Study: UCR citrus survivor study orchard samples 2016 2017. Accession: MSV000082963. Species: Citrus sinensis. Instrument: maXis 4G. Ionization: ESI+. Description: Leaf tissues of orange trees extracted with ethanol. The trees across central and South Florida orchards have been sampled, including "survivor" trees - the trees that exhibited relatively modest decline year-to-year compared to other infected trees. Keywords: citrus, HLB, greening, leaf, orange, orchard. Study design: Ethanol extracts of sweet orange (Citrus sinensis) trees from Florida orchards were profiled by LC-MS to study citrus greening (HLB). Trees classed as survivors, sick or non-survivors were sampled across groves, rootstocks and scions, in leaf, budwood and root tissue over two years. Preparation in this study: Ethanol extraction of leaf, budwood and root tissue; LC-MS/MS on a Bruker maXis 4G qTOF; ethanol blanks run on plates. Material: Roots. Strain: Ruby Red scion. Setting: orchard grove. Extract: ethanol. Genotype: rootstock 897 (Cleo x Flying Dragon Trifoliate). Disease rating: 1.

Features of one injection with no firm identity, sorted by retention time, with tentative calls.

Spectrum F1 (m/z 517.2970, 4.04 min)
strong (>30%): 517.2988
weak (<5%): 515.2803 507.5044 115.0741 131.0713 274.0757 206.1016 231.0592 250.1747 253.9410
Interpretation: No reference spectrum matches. No formula scored well.

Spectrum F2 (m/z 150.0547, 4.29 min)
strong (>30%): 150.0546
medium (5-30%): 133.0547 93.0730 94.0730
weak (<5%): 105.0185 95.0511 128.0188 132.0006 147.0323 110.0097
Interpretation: Best ion formula, uncertain: C8H8NO2+.

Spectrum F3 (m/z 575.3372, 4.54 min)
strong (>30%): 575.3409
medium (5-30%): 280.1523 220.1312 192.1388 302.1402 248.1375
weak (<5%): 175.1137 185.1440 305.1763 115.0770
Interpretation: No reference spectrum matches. No formula scored well.
